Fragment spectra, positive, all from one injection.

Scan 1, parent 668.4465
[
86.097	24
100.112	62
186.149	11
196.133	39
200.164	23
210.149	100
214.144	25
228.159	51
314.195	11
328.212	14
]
Tentatively CCC(C)C1C(=O)OC(C(C)C)C(=O)N(C)C(CC(C)C)C(=O)OC(C(C)C)C(=O)N(C)C(C(C)C)C(=O)OC(C(C)C)C(=O)N1C or a related isomer (C35H61N3O9, [M+H]+). Likely class: Peptidomimetics. Eluted at 10 s.
Structure candidates for C35H61N3O9 [M+H]+, most likely first: Enniatin A1, CCC(C)C1C(=O)OC(C(C)C)C(=O)N(C)C(C(C)CC)C(=O)OC(C(C)C)C(=O)N(C)C(C(C)C)C(=O)OC(C(C)C)C(=O)N1C: 0.30; CCC(C)C1C(=O)OC(C(C)C)C(=O)N(C)C(CC(C)C)C(=O)OC(C(C)C)C(=O)N(C)C(C(C)C)C(=O)OC(C(C)C)C(=O)N1C: 0.07; Enniatin E, CCC(C)C1C(=O)OC(C(C)C)C(=O)N(C)C(C(C)C)C(=O)OC(C(C)C)C(=O)N(C)C(CC(C)C)C(=O)OC(C(C)C)C(=O)N1C: 0.04; CCC(C)C1C(=O)OC(C(C)C)C(=O)N(C)C(C(C)C)C(=O)OC(C(C)C)C(=O)N(C)C(C(C)C)C(=O)OC(CC(C)C)C(=O)N1C: 0.03; not listed: 0.56
Assigned peaks: 86.097 = C5H12N+; 100.112 = C6H14N+; 186.149 = C10H20NO2+; 196.133 = C11H18NO2+; 200.164 = C11H22NO2+; 210.149 = C12H20NO2+; 214.144 = C11H20NO3+; 228.159 = C12H22NO3+; 314.195 = C16H28NO5+; 328.212 = C17H30NO5+

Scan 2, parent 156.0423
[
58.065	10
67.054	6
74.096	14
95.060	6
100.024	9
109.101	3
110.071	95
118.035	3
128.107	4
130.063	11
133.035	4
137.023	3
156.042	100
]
Tentative composition C3H11NO4P+. The call may need more than this one scan. Eluted at 16 s.

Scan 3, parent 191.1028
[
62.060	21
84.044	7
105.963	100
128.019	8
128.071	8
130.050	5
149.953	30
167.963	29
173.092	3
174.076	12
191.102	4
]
Ion C7H15N2O4+, likely [M+H]+ of C7H14N2O4; structure open. Some main peaks are unassigned, so the spectrum may be mixed. Eluted at 16 s.

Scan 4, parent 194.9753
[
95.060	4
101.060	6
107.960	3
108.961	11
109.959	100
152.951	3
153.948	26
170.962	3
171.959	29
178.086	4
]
Likely inorganic or metal-containing ion. Eluted at 19 s.

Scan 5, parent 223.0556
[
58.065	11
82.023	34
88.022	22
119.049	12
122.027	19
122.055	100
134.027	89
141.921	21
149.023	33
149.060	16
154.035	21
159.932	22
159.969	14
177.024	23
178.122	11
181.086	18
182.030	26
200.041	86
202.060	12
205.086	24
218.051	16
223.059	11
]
Low-mass fragments fit 58.065 C3H8N+. Eluted at 19 s.

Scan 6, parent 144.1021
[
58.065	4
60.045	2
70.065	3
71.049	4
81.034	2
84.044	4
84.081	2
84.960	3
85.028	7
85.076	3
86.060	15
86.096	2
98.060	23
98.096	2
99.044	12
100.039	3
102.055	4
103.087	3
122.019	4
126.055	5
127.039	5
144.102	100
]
Tentative composition C7H14NO2+. Eluted at 21 s.
Assigned peaks: 58.065 = C3H8N+ (loss of C4H6O2); 60.045 = C2H6NO+ (loss of C5H8O); 70.065 = C4H8N+ (loss of C3H6O2); 71.049 = C4H7O+ (loss of C3H7NO); 81.034 = C5H5O+ (loss of C2H9NO); 84.044 = C4H6NO+ (loss of C3H8O); 84.081 = C5H10N+ (loss of C2H4O2); 85.028 = C4H5O2+ (loss of C3H9N); 86.060 = C4H8NO+ (loss of C3H6O); 86.096 = C5H12N+ (loss of C2H2O2); 98.060 = C5H8NO+ (loss of C2H6O); 98.096 = C6H12N+ (loss of CH2O2); 99.044 = C5H7O2+ (loss of C2H7N); 100.039 = C4H6NO2+ (loss of C3H8); 102.055 = C4H8NO2+ (loss of C3H6); 144.102 = C7H14NO2+ precursor

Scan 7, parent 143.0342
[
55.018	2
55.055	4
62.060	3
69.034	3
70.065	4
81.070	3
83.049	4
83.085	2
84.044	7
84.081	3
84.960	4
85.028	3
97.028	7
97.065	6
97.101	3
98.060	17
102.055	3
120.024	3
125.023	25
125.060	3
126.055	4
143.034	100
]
Neutral losses: H2O to 125.023, CH2O2 to 97.028, C2H2O3 to 69.034. Low-mass fragments fit 125.023 C6H5O3+, 97.028 C5H5O2+, 85.028 C4H5O2+, 83.049 C5H7O+, 69.034 C4H5O+, 55.055 C4H7+, 55.018 C3H3O+. Eluted at 26 s.

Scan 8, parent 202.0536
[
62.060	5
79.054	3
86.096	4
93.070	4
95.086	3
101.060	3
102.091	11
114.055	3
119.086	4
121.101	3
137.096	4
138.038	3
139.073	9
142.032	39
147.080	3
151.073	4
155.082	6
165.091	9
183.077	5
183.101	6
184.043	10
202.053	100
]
Candidate ion formulas, none certain: C8H12NO3S+ (score 0.60, explains 57%). The first would be C8H11NO3S as [M+H]+. If C8H12NO3S+: fragment formulas: 184.043 C8H10NO2S+, 142.032 C6H8NOS+, 138.038 C7H8NS+, 114.055 C5H8NO2+, 102.091 C5H12NO+, 101.060 C5H9O2+, 95.086 C7H11+, 93.070 C7H9+, 86.096 C5H12N+, 79.054 C6H7+, 62.060 C2H8NO+. Neutral losses: H2O to 184.043, C2H4O2 to 142.032. Eluted at 32 s.

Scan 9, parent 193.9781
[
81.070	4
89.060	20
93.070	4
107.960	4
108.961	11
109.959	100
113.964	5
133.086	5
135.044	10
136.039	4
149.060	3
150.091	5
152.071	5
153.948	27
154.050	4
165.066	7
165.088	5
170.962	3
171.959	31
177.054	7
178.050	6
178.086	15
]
Likely inorganic or metal-containing ion. A better scan would help confirm this. Eluted at 32 s.

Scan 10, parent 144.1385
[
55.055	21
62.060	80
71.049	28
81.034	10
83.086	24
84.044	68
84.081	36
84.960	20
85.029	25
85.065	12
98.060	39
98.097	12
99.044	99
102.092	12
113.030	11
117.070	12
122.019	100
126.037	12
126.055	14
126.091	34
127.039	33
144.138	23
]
The ion is C8H18NO+. Eluted at 34 s.

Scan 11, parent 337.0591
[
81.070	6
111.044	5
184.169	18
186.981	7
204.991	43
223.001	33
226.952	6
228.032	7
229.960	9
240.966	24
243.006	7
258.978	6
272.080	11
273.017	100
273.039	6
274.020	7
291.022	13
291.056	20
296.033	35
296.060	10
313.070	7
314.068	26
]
Low-mass fragments fit 111.044 C6H7O2+, 81.070 C6H9+. Eluted at 44 s.

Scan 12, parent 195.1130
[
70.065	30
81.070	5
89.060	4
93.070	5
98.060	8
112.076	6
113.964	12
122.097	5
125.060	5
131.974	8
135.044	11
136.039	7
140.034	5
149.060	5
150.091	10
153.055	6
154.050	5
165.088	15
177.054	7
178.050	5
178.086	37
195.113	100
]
Tentative composition C10H15N2O2+. Eluted at 48 s.
Structure candidates for C10H14N2O2 [M+H]+, most likely first: O=C1C2CCCN2C(=O)C2CCCN12: 0.22; C=CCC1NC(=O)C2CCCN2C1=O: 0.05; not listed: 0.73
Assigned peaks: 70.065 = C4H8N+; 81.070 = C6H9+; 93.070 = C7H9+; 98.060 = C5H8NO+ (loss of C5H7NO); 112.076 = C6H10NO+ (loss of C4H5NO); 122.097 = C8H12N+ (loss of C2H3NO2); 125.060 = C7H9O2+ (loss of C3H6N2); 135.044 = C8H7O2+ (loss of C2H8N2); 136.039 = C7H6NO2+ (loss of C3H9N); 149.060 = C9H9O2+ (loss of CH6N2); 150.091 = C9H12NO+ (loss of CH3NO); 178.086 = C10H12NO2+ (loss of NH3); 195.113 = C10H15N2O2+ precursor

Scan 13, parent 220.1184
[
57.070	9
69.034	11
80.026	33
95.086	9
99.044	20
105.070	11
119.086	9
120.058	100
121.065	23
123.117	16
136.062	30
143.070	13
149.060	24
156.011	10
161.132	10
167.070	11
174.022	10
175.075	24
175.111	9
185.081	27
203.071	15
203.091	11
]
Ion C9H18NO5+, likely [M+NH4]+ of C9H14O5; structure open. A better scan would help confirm this. Eluted at 50 s.
Assigned peaks: 57.070 = C4H9+; 69.034 = C4H5O+; 80.026 = C5H4O+•; 95.086 = C7H11+; 99.044 = C5H7O2+; 105.070 = C8H9+; 120.058 = C8H8O+•; 121.065 = C8H9O+ (loss of CH9NO4); 143.070 = C7H11O3+ (loss of C2H7NO2); 149.060 = C9H9O2+ (loss of H9NO3); 167.070 = C9H11O3+ (loss of 2 H2O + NH3); 185.081 = C9H13O4+ (loss of H2O + NH3); 203.091 = C9H15O5+ (loss of NH3)

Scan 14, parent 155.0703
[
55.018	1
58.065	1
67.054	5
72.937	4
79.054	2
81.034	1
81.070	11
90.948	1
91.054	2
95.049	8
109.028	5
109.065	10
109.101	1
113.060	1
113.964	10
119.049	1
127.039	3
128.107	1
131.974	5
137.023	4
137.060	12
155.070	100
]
Ion C8H11O3+, likely [M+H]+ of C8H10O3; structure open. Eluted at 51 s.
Assigned peaks: 55.018 = C3H3O+; 67.054 = C5H7+ (loss of C3H4O3); 79.054 = C6H7+ (loss of C2H4O3); 81.034 = C5H5O+ (loss of C3H6O2); 81.070 = C6H9+ (loss of C2H2O3); 91.054 = C7H7+ (loss of CH2O2 + H2O); 95.049 = C6H7O+ (loss of C2H4O2); 109.028 = C6H5O2+ (loss of C2H6O); 109.065 = C7H9O+ (loss of CH2O2); 113.060 = C6H9O2+ (loss of C2H2O); 119.049 = C8H7O+ (loss of 2 H2O); 127.039 = C6H7O3+ (loss of C2H4); 137.060 = C8H9O2+ (loss of H2O); 155.070 = C8H11O3+ precursor

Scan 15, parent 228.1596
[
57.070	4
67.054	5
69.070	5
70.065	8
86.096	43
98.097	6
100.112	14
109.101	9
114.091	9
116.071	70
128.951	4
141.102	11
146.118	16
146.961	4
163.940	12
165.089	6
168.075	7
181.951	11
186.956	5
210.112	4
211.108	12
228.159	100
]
Ion C12H22NO3+, likely [M+H]+ of C12H21NO3; structure open. Likely class: Carboxylic acids and derivatives. Eluted at 54 s.
Assigned peaks: 57.070 = C4H9+; 67.054 = C5H7+; 69.070 = C5H9+; 70.065 = C4H8N+; 86.096 = C5H12N+; 98.097 = C6H12N+; 100.112 = C6H14N+; 109.101 = C8H13+; 114.091 = C6H12NO+; 116.071 = C5H10NO2+; 146.118 = C7H16NO2+ (loss of C5H6O); 228.159 = C12H22NO3+ precursor

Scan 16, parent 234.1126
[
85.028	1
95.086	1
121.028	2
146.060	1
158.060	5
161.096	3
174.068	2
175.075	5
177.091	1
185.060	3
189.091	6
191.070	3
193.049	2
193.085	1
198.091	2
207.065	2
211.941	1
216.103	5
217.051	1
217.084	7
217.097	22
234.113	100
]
Tentative composition C13H16NO3+. Eluted at 56 s.
Assigned peaks: 85.028 = C4H5O2+; 95.086 = C7H11+; 121.028 = C7H5O2+; 146.060 = C9H8NO+ (loss of C4H8O2); 158.060 = C10H8NO+ (loss of C3H8O2); 161.096 = C11H13O+ (loss of C2H3NO2); 175.075 = C11H11O2+ (loss of C2H5NO); 177.091 = C11H13O2+ (loss of C2H3NO); 185.060 = C12H9O2+ (loss of CH7NO); 189.091 = C12H13O2+ (loss of CH3NO); 191.070 = C11H11O3+ (loss of C2H5N); 193.085 = C11H13O3+ (loss of C2H3N); 198.091 = C13H12NO+ (loss of 2 H2O); 216.103 = C13H14NO2+ (loss of H2O); 234.113 = C13H16NO3+ precursor

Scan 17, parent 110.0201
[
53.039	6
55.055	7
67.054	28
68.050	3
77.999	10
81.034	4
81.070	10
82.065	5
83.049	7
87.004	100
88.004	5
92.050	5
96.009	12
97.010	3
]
No annotation. Eluted at 60 s.

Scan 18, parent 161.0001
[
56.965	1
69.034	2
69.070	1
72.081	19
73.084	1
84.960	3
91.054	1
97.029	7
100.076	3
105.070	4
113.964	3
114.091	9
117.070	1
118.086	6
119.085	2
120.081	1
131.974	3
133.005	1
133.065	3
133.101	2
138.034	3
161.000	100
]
Low-mass fragments fit 97.029 C5H5O2+, 69.034 C4H5O+. Eluted at 62 s.

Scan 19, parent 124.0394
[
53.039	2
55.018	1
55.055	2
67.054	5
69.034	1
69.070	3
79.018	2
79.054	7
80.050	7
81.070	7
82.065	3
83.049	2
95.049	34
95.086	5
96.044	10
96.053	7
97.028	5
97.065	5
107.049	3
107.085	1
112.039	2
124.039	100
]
The ion is C6H6NO2+. A better scan would help confirm this. Eluted at 95 s.

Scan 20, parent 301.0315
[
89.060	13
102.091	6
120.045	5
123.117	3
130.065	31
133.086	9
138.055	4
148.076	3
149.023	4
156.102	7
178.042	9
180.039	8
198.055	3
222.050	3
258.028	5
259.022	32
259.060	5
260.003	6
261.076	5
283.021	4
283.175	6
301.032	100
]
Ion C13H10NaO7+, likely [M+Na]+ of C13H10O7; structure open. Eluted at 97 s.

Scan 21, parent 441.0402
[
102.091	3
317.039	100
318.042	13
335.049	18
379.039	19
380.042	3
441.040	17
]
Not annotated. Eluted at 98 s.

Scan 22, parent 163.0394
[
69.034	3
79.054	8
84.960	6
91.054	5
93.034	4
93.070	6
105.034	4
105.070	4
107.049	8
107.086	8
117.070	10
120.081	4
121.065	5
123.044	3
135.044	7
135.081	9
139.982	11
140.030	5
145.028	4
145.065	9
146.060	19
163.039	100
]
Neutral losses: H2O to 145.028, CO to 135.044. Low-mass fragments fit 123.044 C7H7O2+, 107.049 C7H7O+, 93.034 C6H5O+, 91.054 C7H7+, 69.034 C4H5O+. Possible markers: 91.054 (benzyl or tropylium). Eluted at 111 s.

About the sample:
Organism or sample type: Alternaria
MS platform: Q Exactive
Preparation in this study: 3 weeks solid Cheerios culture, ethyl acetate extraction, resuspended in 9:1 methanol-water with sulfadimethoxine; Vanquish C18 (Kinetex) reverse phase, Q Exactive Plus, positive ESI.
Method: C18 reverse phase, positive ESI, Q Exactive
Material: fungal culture extract
Extract: ethyl acetate
Time: 3 weeks
Project: Chemical and Genetic Fungal Diversity
MassIVE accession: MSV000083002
